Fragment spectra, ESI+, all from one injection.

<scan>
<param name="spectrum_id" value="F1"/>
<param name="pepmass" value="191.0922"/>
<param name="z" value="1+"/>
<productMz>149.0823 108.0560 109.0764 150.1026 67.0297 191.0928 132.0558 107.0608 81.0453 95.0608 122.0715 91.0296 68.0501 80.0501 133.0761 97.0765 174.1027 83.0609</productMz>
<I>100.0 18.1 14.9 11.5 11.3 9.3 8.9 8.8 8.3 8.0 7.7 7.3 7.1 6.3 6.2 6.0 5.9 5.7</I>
<annotation>"C7H9N4+ (loss of C2H2O)" "C5H6N3+ (loss of C4H5NO)" "C6H9N2+ (loss of C3H2N2O)" "" "C3H3N2+" "precursor" "C7H6N3+ (loss of C2H5NO)" "C6H7N2+ (loss of C3H4N2O)" "C4H5N2+" "C5H7N2+ (loss of C4H4N2O)" "C6H8N3+ (loss of C3H3NO)" "C5H3N2+" "C4H6N+" "C5H6N+" "C8H9N2+ (loss of CH2N2O)" "C5H9N2+ (loss of C4H2N2O)" "" "C4H7N2+"</annotation>
</scan>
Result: Ion C9H11N4O+, likely [M+H]+ of C9H10N4O; structure open. RT = 1191 s

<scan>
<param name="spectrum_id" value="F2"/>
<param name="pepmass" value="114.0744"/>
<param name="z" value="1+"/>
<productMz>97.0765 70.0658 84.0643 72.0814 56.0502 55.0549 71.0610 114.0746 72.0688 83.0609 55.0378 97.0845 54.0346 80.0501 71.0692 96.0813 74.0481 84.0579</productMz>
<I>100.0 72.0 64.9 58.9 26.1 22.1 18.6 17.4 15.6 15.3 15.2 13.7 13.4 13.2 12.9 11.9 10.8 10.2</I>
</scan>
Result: Precursor loses CH2O to 84.0643. Formula: undetermined. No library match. RT = 1191 s

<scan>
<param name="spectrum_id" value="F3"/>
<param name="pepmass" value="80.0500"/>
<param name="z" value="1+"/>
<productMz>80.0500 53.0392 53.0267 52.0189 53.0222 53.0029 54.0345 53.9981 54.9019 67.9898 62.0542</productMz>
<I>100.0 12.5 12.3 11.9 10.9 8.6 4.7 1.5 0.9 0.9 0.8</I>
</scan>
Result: Precursor loses HCN to 53.0392, C2H4 to 52.0189. By mass alone: 54.0345 C3H4N+, 53.0392 C4H5+, 52.0189 C3H2N+. Formula: undetermined. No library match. RT = 1192 s

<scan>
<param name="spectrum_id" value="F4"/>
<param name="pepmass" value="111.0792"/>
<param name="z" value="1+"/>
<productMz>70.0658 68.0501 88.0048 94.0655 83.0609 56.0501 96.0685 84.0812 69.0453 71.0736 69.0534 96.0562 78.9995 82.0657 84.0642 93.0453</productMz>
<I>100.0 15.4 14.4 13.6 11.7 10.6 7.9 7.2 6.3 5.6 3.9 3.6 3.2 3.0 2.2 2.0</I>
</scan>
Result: By mass alone: 83.0609 C4H7N2+, 70.0658 C4H8N+, 69.0453 C3H5N2+, 68.0501 C4H6N+, 56.0501 C3H6N+. Formula: undetermined. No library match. RT = 1192 s

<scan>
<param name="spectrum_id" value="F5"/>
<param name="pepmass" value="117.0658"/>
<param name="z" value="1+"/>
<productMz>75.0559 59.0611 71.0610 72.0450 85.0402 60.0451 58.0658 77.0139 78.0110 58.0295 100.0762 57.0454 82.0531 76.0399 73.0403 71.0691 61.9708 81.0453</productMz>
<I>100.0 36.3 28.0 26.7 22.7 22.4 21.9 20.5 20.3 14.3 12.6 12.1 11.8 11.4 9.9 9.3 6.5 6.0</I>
<annotation>"C2H7N2O+ (loss of C2H2O)" "C2H7N2+ (loss of C2H2O2)" "C3H7N2+ (loss of CH2O2)" "C3H6NO+ (loss of CH3NO)" "C3H5N2O+ (loss of CH4O)" "C2H6NO+ (loss of C2H3NO)" "C3H8N+ (loss of CHNO2)" "" "" "C2H4NO+ (loss of C2H5NO)" "" "C2H5N2+ (loss of C2H4O2)" "" "C2H6NO2+ (loss of C2H3N)" "C2H5N2O+ (loss of C2H4O)" "" "" "C4H5N2+ (loss of 2 H2O)"</annotation>
</scan>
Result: Ion C4H9N2O2+, likely [M+H]+ of C4H8N2O2; structure open. RT = 1192 s.
Candidates for C4H8N2O2 [M+H]+, with the chance of each: CC(=O)NNC(C)=O, p=0.13; N-Acetylglycinamide, CC(=O)NCC(N)=O, p=0.04; something else, p=0.83

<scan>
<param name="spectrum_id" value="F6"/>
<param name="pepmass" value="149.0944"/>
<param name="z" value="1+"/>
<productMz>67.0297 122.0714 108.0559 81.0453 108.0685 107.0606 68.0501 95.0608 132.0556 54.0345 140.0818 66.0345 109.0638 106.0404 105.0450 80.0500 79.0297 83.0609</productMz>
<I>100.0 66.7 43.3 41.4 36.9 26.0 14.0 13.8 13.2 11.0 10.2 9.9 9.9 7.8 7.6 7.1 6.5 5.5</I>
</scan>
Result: By mass alone: 122.0714 C6H8N3+, 108.0559 C5H6N3+, 107.0606 C6H7N2+, 106.0404 C5H4N3+, 105.0450 C6H5N2+, 95.0608 C5H7N2+, 83.0609 C4H7N2+, 81.0453 C4H5N2+, 80.0500 C5H6N+, 79.0297 C4H3N2+. Formula: undetermined. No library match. RT = 1195 s

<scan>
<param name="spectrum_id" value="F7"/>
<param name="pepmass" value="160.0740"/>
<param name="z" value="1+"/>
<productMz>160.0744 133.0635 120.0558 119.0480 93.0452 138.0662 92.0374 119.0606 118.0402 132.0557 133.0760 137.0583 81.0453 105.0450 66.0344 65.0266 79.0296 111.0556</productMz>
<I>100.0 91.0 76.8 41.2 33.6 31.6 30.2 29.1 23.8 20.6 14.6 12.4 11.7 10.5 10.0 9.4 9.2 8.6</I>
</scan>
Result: Precursor loses HCN to 133.0635. By mass alone: 132.0557 C7H6N3+, 120.0558 C6H6N3+, 119.0606 C7H7N2+, 118.0402 C6H4N3+, 105.0450 C6H5N2+, 93.0452 C5H5N2+, 81.0453 C4H5N2+, 66.0344 C4H4N+. Formula: undetermined. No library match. RT = 1195 s

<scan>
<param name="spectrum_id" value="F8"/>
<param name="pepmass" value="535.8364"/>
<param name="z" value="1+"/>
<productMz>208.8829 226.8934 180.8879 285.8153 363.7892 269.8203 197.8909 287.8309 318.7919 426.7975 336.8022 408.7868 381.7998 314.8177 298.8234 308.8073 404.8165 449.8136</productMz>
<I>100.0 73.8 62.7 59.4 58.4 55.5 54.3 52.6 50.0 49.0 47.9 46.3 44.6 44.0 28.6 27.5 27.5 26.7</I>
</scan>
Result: Likely inorganic or metal-containing ion. RT = 1195 s

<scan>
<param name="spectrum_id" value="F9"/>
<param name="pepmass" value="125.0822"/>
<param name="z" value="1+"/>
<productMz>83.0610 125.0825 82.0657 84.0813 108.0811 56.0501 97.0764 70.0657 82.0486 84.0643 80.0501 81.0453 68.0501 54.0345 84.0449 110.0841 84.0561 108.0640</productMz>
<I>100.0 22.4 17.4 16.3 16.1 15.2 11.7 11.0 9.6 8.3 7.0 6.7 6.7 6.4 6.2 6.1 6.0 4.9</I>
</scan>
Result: Candidate ion formulas, none certain: C5H9N4+ (64% of fragment height). The first would be C5H8N4 as [M+H]+. If C5H9N4+: assigned ions: 84.0561 C3H6N3+, 83.0610 C4H7N2+, 81.0453 C4H5N2+, 70.0657 C4H8N+, 68.0501 C4H6N+, 56.0501 C3H6N+, 54.0345 C3H4N+. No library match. RT = 1195 s

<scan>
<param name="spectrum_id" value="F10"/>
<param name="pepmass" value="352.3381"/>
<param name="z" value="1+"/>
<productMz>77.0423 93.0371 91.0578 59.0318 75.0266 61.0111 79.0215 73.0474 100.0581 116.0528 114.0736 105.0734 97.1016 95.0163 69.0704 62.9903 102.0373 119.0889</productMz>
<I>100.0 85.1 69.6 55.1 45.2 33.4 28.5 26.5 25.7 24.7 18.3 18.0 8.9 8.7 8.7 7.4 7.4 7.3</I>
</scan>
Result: By mass alone: 97.1016 C7H13+, 69.0704 C5H9+. Formula: undetermined. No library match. RT = 1196 s

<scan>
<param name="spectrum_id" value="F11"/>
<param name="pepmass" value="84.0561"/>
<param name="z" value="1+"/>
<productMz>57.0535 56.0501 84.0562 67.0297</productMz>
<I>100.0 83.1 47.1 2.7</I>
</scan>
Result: Ion C3H6N3+, likely [M+H]+ of C3H5N3; structure open. RT = 1196 s

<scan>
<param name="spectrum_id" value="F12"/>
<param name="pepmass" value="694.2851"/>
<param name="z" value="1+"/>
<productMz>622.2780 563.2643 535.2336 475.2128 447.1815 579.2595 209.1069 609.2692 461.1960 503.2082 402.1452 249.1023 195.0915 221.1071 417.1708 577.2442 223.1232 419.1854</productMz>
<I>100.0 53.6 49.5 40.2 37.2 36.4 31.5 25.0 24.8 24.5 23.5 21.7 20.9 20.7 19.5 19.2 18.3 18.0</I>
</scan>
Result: Formula: undetermined. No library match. RT = 1198 s

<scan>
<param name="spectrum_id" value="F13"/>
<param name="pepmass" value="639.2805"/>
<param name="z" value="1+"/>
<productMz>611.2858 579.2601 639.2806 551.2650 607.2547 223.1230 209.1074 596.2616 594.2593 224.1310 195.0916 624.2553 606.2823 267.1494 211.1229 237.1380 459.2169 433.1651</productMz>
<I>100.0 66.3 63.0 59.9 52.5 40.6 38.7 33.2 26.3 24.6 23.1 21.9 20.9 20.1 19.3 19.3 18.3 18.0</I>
<annotation>"C35H39N4O6+ (loss of CO)" "C34H35N4O5+ (loss of C2H4O2)" "precursor" "" "C35H35N4O6+ (loss of CH4O)" "C15H15N2+" "C14H13N2+" "" "C35H36N3O6+ (loss of CH3NO)" "C15H16N2+•" "C13H11N2+" "" "" "C17H19N2O+" "C14H15N2+" "" "C29H31O5+" "C26H25O6+"</annotation>
</scan>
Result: Ion C36H39N4O7+, likely [M+H]+ of C36H38N4O7; structure open. Class: Tetrapyrroles and derivatives. RT = 1198 s

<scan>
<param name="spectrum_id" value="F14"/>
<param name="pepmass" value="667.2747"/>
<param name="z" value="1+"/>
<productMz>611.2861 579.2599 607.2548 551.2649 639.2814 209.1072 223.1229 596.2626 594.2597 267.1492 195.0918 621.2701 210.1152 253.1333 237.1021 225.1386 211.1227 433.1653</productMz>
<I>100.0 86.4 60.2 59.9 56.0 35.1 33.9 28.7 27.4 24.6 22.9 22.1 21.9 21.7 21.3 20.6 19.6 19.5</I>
<annotation>"C35H39N4O6+ (loss of C2O2)" "" "C35H35N4O6+ (loss of C2H4O2)" "" "C36H39N4O7+ (loss of CO)" "C14H13N2+" "C15H15N2+" "C34H36N4O6+•" "C35H36N3O6+ (loss of C2H3NO2)" "C17H19N2O+" "C13H11N2+" "C36H37N4O6+ (loss of CH2O2)" "C14H14N2+•" "C16H17N2O+" "C15H13N2O+" "C15H17N2+" "C14H15N2+" ""</annotation>
</scan>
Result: Best ion formula, uncertain: C37H39N4O8+. A better scan would help confirm this. RT = 1199 s

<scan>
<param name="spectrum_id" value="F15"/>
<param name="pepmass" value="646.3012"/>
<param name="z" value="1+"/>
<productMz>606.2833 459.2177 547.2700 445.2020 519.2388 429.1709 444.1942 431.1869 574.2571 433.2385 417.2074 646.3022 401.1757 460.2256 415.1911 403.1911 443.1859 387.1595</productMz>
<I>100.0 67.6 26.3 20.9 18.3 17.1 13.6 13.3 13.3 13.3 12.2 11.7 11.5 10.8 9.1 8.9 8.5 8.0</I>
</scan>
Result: Candidate ion formulas, none certain: C37H44NO9+ (100% of fragment height). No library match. RT = 1199 s

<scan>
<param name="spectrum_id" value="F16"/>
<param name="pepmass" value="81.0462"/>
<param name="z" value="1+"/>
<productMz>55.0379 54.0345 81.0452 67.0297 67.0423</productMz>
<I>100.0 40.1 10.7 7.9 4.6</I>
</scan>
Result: Ion C4H5N2+, likely [M+H]+ of C4H4N2; structure open. Some main peaks are unassigned, so the spectrum may be mixed. RT = 1200 s

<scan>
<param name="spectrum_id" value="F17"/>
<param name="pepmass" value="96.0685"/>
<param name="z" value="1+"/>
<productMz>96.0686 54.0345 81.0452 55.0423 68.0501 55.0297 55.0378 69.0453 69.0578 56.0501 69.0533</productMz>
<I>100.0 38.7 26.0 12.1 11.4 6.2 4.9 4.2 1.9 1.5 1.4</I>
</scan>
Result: By mass alone: 81.0452 C4H5N2+, 69.0453 C3H5N2+, 68.0501 C4H6N+, 55.0297 C2H3N2+, 54.0345 C3H4N+. Formula: undetermined. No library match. RT = 1202 s

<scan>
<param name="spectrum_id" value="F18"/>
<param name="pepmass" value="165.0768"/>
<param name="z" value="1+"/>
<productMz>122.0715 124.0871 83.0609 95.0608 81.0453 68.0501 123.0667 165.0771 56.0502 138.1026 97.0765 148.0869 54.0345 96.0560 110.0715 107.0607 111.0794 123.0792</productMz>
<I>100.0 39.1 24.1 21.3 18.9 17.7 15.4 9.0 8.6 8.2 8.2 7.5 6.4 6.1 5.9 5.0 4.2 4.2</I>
<annotation>"C6H8N3+ (loss of HNCO)" "" "C4H7N2+ (loss of C3H2N2O)" "C5H7N2+ (loss of C2H2N2O)" "C4H5N2+ (loss of C3H4N2O)" "C4H6N+ (loss of C3H3N3O)" "C5H7N4+ (loss of C2H2O)" "precursor" "C3H6N+" "" "C5H9N2+ (loss of C2N2O)" "" "C3H4N+" "C4H6N3+ (loss of C3H3NO)" "C5H8N3+ (loss of C2HNO)" "C6H7N2+ (loss of CH2N2O)" "" ""</annotation>
</scan>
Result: Ion C7H9N4O+, likely [M+H]+ of C7H8N4O; structure open. RT = 1202 s

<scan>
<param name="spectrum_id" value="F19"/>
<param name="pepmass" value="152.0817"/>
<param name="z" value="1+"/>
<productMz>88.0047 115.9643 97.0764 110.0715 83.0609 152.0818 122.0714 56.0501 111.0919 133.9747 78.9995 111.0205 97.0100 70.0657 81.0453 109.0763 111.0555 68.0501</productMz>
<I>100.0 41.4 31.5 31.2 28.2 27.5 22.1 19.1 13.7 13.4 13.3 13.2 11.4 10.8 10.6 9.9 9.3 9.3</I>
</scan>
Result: Composition C7H10N3O+; not identified further. This ion alone may not settle the call. RT = 1203 s

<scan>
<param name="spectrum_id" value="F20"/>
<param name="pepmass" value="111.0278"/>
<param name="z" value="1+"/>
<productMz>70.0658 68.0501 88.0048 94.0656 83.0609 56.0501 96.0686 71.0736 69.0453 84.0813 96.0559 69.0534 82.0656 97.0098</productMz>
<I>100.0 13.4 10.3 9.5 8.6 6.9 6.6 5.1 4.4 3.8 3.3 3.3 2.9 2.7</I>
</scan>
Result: By mass alone: 56.0501 C3H6N+. Formula: undetermined. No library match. RT = 1208 s

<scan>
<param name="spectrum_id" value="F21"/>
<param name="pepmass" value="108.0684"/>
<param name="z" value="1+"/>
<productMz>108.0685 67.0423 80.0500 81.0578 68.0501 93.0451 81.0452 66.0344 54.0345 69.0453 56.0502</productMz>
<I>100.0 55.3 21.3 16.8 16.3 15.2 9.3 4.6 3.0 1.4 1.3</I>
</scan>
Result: Precursor loses HCN to 81.0578. By mass alone: 93.0451 C5H5N2+, 81.0452 C4H5N2+, 80.0500 C5H6N+, 68.0501 C4H6N+, 66.0344 C4H4N+, 54.0345 C3H4N+. Formula: undetermined. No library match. RT = 1208 s

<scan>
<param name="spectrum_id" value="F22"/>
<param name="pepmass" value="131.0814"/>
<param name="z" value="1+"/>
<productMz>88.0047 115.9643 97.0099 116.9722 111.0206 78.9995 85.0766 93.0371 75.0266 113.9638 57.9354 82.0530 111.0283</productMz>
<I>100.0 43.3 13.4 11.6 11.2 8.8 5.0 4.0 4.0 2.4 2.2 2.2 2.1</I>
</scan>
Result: Best ion formula, uncertain: C5H11N2O2+. The call may need more than this one scan. Some main peaks are unassigned, so the spectrum may be mixed. RT = 1210 s

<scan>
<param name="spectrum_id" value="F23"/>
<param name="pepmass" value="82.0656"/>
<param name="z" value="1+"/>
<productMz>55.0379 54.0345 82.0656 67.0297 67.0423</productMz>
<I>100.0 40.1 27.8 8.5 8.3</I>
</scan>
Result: Ion C5H8N+, likely [M+H]+ of C5H7N; structure open. RT = 1212 s

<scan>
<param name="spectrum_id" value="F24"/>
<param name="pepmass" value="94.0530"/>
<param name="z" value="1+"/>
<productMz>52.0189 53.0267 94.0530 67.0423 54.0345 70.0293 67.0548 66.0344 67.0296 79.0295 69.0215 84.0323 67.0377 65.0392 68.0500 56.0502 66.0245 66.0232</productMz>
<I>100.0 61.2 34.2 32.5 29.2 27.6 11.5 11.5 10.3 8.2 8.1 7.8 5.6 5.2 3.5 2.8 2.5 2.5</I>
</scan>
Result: Precursor loses HCN to 67.0423. By mass alone: 79.0295 C4H3N2+, 67.0296 C3H3N2+, 66.0344 C4H4N+, 65.0392 C5H5+, 54.0345 C3H4N+, 52.0189 C3H2N+. Formula: undetermined. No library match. RT = 1212 s

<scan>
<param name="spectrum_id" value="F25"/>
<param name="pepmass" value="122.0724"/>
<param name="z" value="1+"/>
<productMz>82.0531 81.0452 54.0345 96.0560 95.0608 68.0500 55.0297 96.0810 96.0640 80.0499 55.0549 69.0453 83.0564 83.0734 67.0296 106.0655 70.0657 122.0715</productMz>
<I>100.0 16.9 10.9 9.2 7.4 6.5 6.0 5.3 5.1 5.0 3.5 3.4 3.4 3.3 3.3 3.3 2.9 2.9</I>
<annotation>"" "C4H5N2+ (loss of C2H3N)" "C3H4N+ (loss of C3H4N2)" "C4H6N3+ (loss of C2H2)" "C5H7N2+ (loss of HCN)" "C4H6N+ (loss of C2H2N2)" "C2H3N2+ (loss of C4H5N)" "" "" "C5H6N+ (loss of CH2N2)" "" "" "" "" "" "" "" "precursor"</annotation>
</scan>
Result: Ion C6H8N3+, likely [M+H]+ of C6H7N3; structure open. RT = 1213 s

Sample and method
Species: Arabidopsis thaliana
MS platform: Q Exactive
Method: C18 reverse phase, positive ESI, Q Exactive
Genotype: wild type (Col)
Extract: methanol-water (1:1)
Setting: far-red enriched light
Time: 6 h after wounding
Treatment: wounding
Material: leaves
Data set: Athaliana WT mutant 0-6h positive mode
Repository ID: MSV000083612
